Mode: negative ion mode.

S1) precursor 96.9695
- 60.9927,5
- 78.9587,100 <O3P- (loss of H2O)>
- 96.9692,5 <precursor>
What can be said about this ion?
Composition H2O4P-; not identified further. Possibly formed in the source. RT 6.6 min. Energy setting: 35.

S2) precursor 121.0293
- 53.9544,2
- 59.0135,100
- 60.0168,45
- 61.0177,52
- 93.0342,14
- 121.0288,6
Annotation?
Ion C7H5O2-, likely [M-H]- of C7H6O2; structure open. RT 6.6 min. Energy setting: 35.

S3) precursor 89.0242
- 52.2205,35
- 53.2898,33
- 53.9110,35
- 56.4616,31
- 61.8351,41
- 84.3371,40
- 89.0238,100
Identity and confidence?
Ion formula probably C3H5O3-. This scan alone may not settle the call. Some main peaks are unassigned, so the spectrum may be mixed. RT 6.6 min. Energy setting: 35.

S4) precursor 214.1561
- 52.0219,15
- 58.0295,100 <C2H4NO- (loss of C8H16N2O)>
- 78.9584,16
- 119.1610,14
- 127.1027,15
- 214.1546,14 <precursor>
Identity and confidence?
Ion C10H20N3O2-, likely [M-H]- of C10H21N3O2; structure open. RT 6.6 min. Energy setting: 35.

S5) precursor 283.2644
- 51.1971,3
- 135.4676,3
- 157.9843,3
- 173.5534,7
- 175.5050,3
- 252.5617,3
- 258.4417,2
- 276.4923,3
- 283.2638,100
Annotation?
Ion formula probably C18H35O2-. This scan alone may not settle the call. RT 6.6 min. Energy setting: 35.

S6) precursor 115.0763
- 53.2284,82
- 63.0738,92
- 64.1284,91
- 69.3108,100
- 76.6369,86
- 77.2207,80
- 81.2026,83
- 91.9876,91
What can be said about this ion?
Ion formula probably C6H11O2-. This scan alone may not settle the call. Some main peaks are unassigned, so the spectrum may be mixed. The spectrum may be mixed. RT 6.6 min. Energy setting: 35.

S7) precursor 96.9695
- 60.9928,8
- 78.9587,100 <O3P- (loss of H2O)>
- 96.9693,6 <precursor>
What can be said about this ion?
Composition H2O4P-; not identified further. Possibly formed in the source. RT 6.6 min. Energy setting: 35.

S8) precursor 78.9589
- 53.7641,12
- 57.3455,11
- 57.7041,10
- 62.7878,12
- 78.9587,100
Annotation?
Composition O3P-; not identified further. Possibly formed in the source. RT 6.7 min. Energy setting: 35.

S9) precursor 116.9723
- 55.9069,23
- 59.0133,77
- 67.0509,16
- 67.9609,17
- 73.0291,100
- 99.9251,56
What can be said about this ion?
No confident formula. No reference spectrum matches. RT 6.7 min. Energy setting: 35.

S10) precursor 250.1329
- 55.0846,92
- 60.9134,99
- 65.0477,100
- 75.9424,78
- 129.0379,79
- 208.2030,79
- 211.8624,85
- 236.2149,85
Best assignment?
Ion formula probably C10H21ClN3O2-. This ion alone may not settle the call. Some main peaks are unassigned, so the spectrum may be mixed. RT 6.7 min. Energy setting: 35.

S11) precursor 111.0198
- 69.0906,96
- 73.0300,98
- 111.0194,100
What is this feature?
Ion formula probably C4H3N2O2-. This scan alone may not settle the call. RT 6.7 min. Energy setting: 35.

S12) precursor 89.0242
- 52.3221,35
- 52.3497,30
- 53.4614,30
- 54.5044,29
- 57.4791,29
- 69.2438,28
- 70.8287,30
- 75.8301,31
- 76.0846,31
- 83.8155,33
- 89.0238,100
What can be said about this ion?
Ion formula probably C3H5O3-. This scan alone may not settle the call. Some main peaks are unassigned, so the spectrum may be mixed. RT 6.7 min. Energy setting: 35.

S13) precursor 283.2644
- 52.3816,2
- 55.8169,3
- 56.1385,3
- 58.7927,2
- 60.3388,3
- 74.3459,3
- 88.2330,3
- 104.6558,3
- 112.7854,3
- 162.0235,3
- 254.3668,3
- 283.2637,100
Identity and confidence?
Ion formula probably C18H35O2-. This scan alone may not settle the call. RT 6.7 min. Energy setting: 35.

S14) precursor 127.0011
- 51.4836,7
- 59.0135,100 <C2H3O2- (loss of CHNaO2)>
- 63.7069,7
- 75.9326,8
- 76.5599,8
- 104.2961,9
Identity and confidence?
Ion formula probably C3H4NaO4-. This ion alone may not settle the call. RT 6.7 min. Energy setting: 35.

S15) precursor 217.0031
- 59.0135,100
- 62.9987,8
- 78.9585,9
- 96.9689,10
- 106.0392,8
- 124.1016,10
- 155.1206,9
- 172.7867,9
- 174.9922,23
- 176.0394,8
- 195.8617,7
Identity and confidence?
Reads as inorganic or metal-containing ion. This scan alone may not settle the call. RT 6.7 min. Energy setting: 35.

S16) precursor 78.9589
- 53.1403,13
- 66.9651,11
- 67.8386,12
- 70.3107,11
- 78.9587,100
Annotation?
Composition O3P-; not identified further. Possibly formed in the source. RT 6.7 min. Energy setting: 35.

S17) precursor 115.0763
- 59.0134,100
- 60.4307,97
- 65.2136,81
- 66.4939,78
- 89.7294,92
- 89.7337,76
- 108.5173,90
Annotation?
Composition C6H11O2-; not identified further. This scan alone may not settle the call. Some main peaks are unassigned, so the spectrum may be mixed. The spectrum may be mixed. RT 6.8 min. Energy setting: 35.

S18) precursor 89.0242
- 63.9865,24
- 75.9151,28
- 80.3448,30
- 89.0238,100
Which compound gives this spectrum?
Ion formula probably C3H5O3-. This scan alone may not settle the call. RT 6.8 min. Energy setting: 35.

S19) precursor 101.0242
- 55.6111,12
- 59.0134,100 <C2H3O2- (loss of C2H2O)>
- 71.6503,12
- 88.6529,12
- 91.4969,13
What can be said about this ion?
Composition C4H5O3-; not identified further. This scan alone may not settle the call. RT 6.8 min. Energy setting: 35.

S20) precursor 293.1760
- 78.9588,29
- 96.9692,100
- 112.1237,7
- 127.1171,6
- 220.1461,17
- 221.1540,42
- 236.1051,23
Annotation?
Composition C17H25O4-; not identified further. Some main peaks are unassigned, so the spectrum may be mixed. RT 6.8 min. Energy setting: 35.

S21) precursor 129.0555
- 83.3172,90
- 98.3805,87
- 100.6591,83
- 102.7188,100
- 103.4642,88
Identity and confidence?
Composition C6H9O3-; not identified further. This scan alone may not settle the call. Some main peaks are unassigned, so the spectrum may be mixed. RT 6.8 min. Energy setting: 35.

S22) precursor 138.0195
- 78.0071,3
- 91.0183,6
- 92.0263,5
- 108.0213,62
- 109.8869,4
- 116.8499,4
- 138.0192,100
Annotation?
Ion C6H4NO3-, likely [M-H]- of C6H5NO3; structure open. RT 6.8 min. Energy setting: 35.

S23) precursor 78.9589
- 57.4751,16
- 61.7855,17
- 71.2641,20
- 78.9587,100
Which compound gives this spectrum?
Composition O3P-; not identified further. Possibly formed in the source. RT 6.8 min. Energy setting: 35.

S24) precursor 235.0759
- 59.0134,60 <C2H3O2- (loss of C6H12N2O2S)>
- 64.0064,18 <C3N2-•>
- 84.9456,18
- 94.9964,16 <C5H3S- (loss of C3H12N2O4)>
- 133.1096,19
- 134.0277,100 <C4H8NO2S- (loss of C4H7NO2)>
- 188.1198,18
- 235.0756,22 <precursor>
Which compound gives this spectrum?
Ion formula probably C8H15N2O4S-. RT 6.8 min. Energy setting: 35.
Structure candidates for C8H16N2O4S [M-H]-, most likely first: 0.43 homolanthionine, NC(CCSCCC(N)C(=O)O)C(=O)O | 0.57 not listed

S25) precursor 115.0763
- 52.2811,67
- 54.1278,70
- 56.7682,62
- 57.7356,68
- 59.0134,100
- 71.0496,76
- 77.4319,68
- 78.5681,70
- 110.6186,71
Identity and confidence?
Ion C6H11O2-, likely [M-H]- of C6H12O2; structure open. Some main peaks are unassigned, so the spectrum may be mixed. The spectrum may be mixed. RT 6.8 min. Energy setting: 35.

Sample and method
Sample origin: Vibrio cholerae
Acquired on: Thermo Fusion Orbitrap
Material: bacterial cells
Method: hilic neg
Strain: N16961 background
Sample: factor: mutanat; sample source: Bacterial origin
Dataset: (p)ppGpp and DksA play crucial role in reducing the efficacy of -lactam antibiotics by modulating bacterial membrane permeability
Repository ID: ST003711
